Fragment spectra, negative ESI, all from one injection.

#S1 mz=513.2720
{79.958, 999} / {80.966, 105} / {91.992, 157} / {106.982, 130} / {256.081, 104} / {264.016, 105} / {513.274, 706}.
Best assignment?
C26H42NO7S-; most likely C26H43NO7S as [M-H]-. No structure assigned. The selected precursor is its M+1 isotope peak. (p = 0.85). RT 381 s. Energy setting: 53.

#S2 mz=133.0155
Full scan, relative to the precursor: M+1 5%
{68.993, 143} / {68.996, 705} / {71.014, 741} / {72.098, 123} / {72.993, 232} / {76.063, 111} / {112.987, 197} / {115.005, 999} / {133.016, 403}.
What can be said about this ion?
Tentative composition C5HN4O-. A better scan would help confirm this. RT 401 s. Energy setting: 53.

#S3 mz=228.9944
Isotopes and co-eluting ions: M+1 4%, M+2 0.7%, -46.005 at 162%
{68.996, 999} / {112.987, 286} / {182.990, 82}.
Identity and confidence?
Tentative composition C4H3F6O4-. (p = 0.84). RT 417 s. Energy setting: 53.
Peaks: 68.996 CF3-; 182.990 C3HF6O2-

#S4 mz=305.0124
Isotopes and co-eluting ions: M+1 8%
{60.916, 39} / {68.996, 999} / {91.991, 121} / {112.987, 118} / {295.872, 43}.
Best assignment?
C8H8F3O9-; most likely C6H8O7 as [M+CF3COO]-. No structure assigned. This ion alone may not settle the call. (p = 0.77). RT 427 s. Energy setting: 53.
Peaks: 68.996 CF3-

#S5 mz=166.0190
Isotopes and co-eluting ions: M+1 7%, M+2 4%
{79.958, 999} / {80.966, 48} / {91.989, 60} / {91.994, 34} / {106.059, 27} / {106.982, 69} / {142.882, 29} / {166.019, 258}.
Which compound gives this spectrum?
Likely inorganic or metal-containing ion. (p = 0.80). RT 427 s. Energy setting: 53.

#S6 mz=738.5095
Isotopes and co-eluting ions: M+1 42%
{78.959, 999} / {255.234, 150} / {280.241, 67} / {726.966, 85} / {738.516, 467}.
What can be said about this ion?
Tentative composition C41H73NO8P-. A better scan would help confirm this. (p = 0.69). RT 398 s. Energy setting: 53.
Peaks: 78.959 O3P-; 255.234 C16H31O2-; 738.516 precursor

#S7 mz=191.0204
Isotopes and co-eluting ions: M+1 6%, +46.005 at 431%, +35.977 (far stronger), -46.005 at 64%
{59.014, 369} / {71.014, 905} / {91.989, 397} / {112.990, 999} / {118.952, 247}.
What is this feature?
Tentative composition C6H7O7-. This ion alone may not settle the call. RT 424 s. Energy setting: 53.

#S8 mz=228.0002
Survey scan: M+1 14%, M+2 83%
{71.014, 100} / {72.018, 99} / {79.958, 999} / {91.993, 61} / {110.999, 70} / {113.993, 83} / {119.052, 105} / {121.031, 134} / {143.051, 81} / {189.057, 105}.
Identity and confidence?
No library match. Ranked ion formulas (unconfirmed): C5H10NO5S2- (42% of fragment height). RT 424 s. Energy setting: 53.

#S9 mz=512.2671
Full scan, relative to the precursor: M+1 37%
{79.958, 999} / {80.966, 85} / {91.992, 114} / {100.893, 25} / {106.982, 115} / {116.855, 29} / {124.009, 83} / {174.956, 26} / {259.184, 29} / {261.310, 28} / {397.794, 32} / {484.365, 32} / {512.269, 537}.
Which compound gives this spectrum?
Tentative composition C26H42NO7S-. A better scan would help confirm this. (p = 0.77). RT 414 s. Energy setting: 53.
Peaks: 80.966 HO3S-; 512.269 precursor

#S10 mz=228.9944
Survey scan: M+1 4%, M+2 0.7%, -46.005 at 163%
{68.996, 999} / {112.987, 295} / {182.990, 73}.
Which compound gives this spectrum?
Tentative composition C4H3F6O4-. (p = 0.84). RT 394 s. Energy setting: 53.
Peaks: 68.996 CF3-; 182.990 C3HF6O2-

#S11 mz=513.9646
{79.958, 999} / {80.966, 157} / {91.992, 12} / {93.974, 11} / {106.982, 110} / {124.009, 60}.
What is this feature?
Likely inorganic or metal-containing ion. (p = 0.80) The spectrum may be mixed. RT 414 s. Energy setting: 53.

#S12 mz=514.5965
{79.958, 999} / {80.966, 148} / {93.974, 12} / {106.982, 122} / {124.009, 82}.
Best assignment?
Likely inorganic or metal-containing ion. (p = 0.80) The spectrum may be mixed. RT 414 s. Energy setting: 53.

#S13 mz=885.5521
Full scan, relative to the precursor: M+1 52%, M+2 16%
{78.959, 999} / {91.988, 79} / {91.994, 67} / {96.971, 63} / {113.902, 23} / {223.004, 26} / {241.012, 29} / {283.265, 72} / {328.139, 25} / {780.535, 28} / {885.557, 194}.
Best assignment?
Likely the lipid PI 38:4 (C47H83O13P, [M-H]-). (p = 0.80). RT 394 s. Energy setting: 53.
Peaks: 78.959 O3P-; 96.971 H2O4P-; 283.265 C18H35O2-; 885.557 precursor

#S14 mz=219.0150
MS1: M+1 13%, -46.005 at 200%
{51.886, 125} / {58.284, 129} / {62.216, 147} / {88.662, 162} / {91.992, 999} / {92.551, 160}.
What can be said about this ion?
Tentative composition C7H7O8-. This ion alone may not settle the call. Some main peaks are unassigned, so the spectrum may be mixed. RT 417 s. Energy setting: 53.

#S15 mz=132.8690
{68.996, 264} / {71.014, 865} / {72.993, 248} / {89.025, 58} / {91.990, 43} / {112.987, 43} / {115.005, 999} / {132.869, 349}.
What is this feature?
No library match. No confident formula. The spectrum may be mixed. RT 424 s. Energy setting: 53.

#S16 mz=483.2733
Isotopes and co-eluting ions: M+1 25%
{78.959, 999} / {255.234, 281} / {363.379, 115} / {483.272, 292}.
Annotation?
Tentatively the lipid LPG 16:0 (C22H45O9P, [M-H]-). A better scan would help confirm this. (p = 0.52). RT 388 s. Energy setting: 53.
Peaks: 78.959 O3P-; 483.272 precursor

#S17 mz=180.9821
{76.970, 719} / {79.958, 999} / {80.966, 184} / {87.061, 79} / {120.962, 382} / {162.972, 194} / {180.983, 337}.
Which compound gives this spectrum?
Likely inorganic or metal-containing ion. (p = 0.80). RT 421 s. Energy setting: 53.

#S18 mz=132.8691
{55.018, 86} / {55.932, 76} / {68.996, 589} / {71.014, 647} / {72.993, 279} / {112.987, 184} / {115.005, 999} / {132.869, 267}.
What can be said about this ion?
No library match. No confident formula. The spectrum may be mixed. RT 387 s. Energy setting: 53.

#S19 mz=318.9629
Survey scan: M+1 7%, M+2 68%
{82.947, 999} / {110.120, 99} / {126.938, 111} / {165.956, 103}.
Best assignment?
Likely inorganic or metal-containing ion. (p = 0.65). RT 427 s. Energy setting: 53.

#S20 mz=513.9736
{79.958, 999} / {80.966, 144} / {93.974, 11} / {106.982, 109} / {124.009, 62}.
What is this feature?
Likely inorganic or metal-containing ion. (p = 0.80) The spectrum may be mixed. RT 411 s. Energy setting: 53.

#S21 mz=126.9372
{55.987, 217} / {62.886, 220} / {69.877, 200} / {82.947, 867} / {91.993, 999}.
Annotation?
Likely inorganic or metal-containing ion. (p = 0.65). RT 397 s. Energy setting: 53.

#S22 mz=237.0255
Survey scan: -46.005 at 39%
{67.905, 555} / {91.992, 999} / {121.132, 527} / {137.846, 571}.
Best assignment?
Tentative composition C7H9O9-. This ion alone may not settle the call. Some main peaks are unassigned, so the spectrum may be mixed. RT 417 s. Energy setting: 53.

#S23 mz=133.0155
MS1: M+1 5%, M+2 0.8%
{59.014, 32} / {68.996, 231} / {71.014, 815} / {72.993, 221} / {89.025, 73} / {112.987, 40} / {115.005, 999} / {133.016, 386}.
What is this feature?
Tentative composition C5HN4O-. A better scan would help confirm this. RT 423 s. Energy setting: 53.

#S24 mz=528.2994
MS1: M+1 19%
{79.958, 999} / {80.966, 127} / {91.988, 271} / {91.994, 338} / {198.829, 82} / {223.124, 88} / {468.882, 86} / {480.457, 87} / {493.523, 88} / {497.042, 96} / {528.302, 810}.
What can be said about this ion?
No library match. Ranked ion formulas (unconfirmed): C27H46NO7S- (46% of fragment height). RT 384 s. Energy setting: 53.

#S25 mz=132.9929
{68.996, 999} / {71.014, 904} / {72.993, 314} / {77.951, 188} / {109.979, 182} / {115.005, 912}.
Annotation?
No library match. No confident formula. Small ions: 71.014 C3H3O2-. The spectrum may be mixed. RT 404 s. Energy setting: 53.

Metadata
MS platform: Thermo Q Exactive Orbitrap
Run details: run type: pooled QC; material: Duodenum; treatment group: Quality Control; sample source: Quality Control
Title: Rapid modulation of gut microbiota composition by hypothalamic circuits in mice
